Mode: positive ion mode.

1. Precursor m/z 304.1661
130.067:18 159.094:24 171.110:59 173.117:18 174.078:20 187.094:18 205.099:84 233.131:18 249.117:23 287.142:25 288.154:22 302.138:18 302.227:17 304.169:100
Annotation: Precursor loses NH3 to 287.142. Best ion formula, uncertain: C16H22N3O3+. A better scan would help confirm this. RT 2.3 min.

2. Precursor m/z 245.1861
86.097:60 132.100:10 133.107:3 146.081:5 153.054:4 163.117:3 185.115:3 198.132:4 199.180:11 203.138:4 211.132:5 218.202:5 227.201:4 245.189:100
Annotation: Precursor loses CH2O2 to 199.180. C12H25N2O3+; most likely C12H24N2O3 as [M+H]+. No structure assigned. Likely class: Carboxylic acids and derivatives. A better scan would help confirm this. RT 2.4 min.
Chance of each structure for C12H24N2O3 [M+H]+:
- Leucylleucine, CC(C)CC(N)C(=O)NC(CC(C)C)C(=O)O 0.25
- H-Leu-Ile-OH, CCC(C)C(NC(=O)C(N)CC(C)C)C(=O)O 0.05
- none of these 0.70

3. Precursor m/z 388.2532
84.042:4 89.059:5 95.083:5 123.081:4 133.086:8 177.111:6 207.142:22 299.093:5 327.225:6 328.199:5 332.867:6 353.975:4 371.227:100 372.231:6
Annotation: Precursor loses NH3 to 371.227. Tentatively Octaethylene glycol, OCCOCCOCCOCCOCCOCCOCCOCCO or a related isomer (C16H34O9, [M+NH4]+). Another ion of the same compound would help confirm this. RT 2.4 min.

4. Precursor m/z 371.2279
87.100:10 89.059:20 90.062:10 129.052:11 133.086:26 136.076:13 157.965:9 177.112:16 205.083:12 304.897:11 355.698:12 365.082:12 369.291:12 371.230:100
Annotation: Ion formula C16H35O9+; adduct and structure open. A better scan would help confirm this. RT 2.4 min.

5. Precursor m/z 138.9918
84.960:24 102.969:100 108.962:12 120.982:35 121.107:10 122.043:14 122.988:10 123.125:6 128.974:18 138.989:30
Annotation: Reads as calcium adduct ion (CaCH7O5+). RT 2.5 min.

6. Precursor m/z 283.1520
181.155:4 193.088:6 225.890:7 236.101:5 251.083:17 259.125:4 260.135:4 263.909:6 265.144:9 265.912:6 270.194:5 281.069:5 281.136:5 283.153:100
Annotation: Best ion formula, uncertain: C15H23O5+. Possibly formed in the source. RT 2.5 min.

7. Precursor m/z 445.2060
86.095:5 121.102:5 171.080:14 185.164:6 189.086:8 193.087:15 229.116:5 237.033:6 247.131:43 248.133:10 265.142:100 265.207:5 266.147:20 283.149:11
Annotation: Precursor loses C6H10O5 to 283.149, C6H12O6 to 265.142. C21H33O10+; most likely C21H32O10 as [M+H]+. No structure assigned. RT 2.5 min.
Chance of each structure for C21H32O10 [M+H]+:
- dihydrophaseic acid 4-O-glucoside, CC(C=CC1(O)C2(C)COC1(C)CC(OC1OC(CO)C(O)C(O)C1O)C2)=CC(=O)O 0.14
- CC1C(=O)CC23CC(=O)OC2(CC(O)C3C)C1(C)COC1OC(CO)C(O)C(O)C1O 0.05
- none of these 0.81

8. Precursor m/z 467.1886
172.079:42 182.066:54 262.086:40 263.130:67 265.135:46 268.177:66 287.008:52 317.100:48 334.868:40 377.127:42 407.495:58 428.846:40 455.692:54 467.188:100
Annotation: Ion formula C21H32NaO10+; adduct and structure open. Another ion of the same compound would help confirm this. RT 2.5 min.

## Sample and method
Species: Homo sapiens
Acquired on: maXis
Preparation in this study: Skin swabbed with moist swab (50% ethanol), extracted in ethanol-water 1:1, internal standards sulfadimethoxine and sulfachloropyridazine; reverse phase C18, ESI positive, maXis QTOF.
Method: C18 reverse phase, ESI positive, maXis
Material: facial skin swab
Extract: ethanol-water 1:1
Clinical group: healthy
Data set: Shiseido skin samples
MassIVE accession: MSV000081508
